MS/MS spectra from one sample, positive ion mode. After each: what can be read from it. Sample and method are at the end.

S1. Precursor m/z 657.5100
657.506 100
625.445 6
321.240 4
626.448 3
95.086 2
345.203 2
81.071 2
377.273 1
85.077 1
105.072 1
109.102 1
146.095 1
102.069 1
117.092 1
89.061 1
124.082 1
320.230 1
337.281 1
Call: Small ions: 95.086 C7H11+, 81.071 C6H9+. It comes off at 6.6 min.

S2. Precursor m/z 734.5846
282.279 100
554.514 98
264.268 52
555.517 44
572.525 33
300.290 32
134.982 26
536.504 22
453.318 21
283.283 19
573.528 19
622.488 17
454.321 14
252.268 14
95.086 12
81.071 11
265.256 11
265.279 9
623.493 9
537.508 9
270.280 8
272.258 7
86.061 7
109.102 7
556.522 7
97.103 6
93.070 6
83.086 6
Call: Small ions: 109.102 C8H13+, 95.086 C7H11+, 93.070 C7H9+, 86.061 C4H8NO+, 83.086 C6H11+, 81.071 C6H9+. It comes off at 6.5 min.

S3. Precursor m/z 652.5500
337.273 100 C21H37O3+
95.086 92 C7H11+
81.070 91 C6H9+
599.503 54 C39H67O4+ loss of 2 H2O + NH3
317.209 52
339.289 52 C21H39O3+
109.102 48 C8H13+
93.070 42 C7H9+
617.514 41 C39H69O5+ loss of H2O + NH3
121.101 39
135.117 35 C10H15+
83.086 34 C6H11+
107.086 34 C8H11+
261.221 29 C18H29O+
335.258 28 C21H35O3+
338.277 28
600.506 28
97.102 26 C7H13+
123.117 26
79.055 23 C6H7+
618.517 21
133.101 21 C10H13+
105.070 21 C8H9+
149.135 20
163.148 20 C12H19+
315.193 19
147.117 18 C11H15+
119.086 17 C9H11+
Call: Best ion formula, uncertain: C39H74NO6+. It comes off at 6.6 min.

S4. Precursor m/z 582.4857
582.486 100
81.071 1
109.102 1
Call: Ion formula C36H65NNaO3+; adduct and structure open. Another ion of the same compound would help confirm this. It comes off at 6.7 min.

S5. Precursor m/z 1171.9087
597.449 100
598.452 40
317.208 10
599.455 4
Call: Ion formula C72H124NaO10+; adduct and structure open. Another ion of the same compound would help confirm this. Some main peaks are unassigned, so the spectrum may be mixed. It comes off at 6.5 min.

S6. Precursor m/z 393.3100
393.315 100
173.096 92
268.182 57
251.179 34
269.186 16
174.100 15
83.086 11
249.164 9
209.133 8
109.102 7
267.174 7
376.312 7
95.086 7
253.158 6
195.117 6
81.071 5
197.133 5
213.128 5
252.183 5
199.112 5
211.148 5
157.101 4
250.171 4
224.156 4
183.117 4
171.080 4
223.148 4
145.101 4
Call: Small ions: 109.102 C8H13+, 95.086 C7H11+, 83.086 C6H11+, 81.071 C6H9+. Formula candidates: C23H41N2O3+ (score 0.08, explains 65%). It comes off at 6.6 min.

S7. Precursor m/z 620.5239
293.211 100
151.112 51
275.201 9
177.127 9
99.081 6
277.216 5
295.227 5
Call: Formula candidates: C38H70NO5+ (score 0.81, explains 77%). The first would be C38H66O5 as [M+NH4]+. If C38H70NO5+: main product ions: 295.227 C18H31O3+, 293.211 C18H29O3+, 277.216 C18H29O2+, 275.201 C18H27O2+, 177.127 C12H17O+, 151.112 C10H15O+, 99.081 C6H11O+. It comes off at 6.5 min.

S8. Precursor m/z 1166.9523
295.227 100 C18H31O3+
277.216 60 C18H29O2+
296.230 18
278.219 11
121.101 6
81.070 5 C6H9+
93.070 5 C7H9+
95.086 4 C7H11+
Call: Likely formula C36H62O5 ([2M+NH4]+, ion C72H128NO10+). Another ion of the same compound would help confirm this. It comes off at 6.5 min.

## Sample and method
Organism or sample type: Zea mays
Acquired on: Q-Exactive
Sample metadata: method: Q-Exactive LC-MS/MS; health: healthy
Title: 3D-Maize I
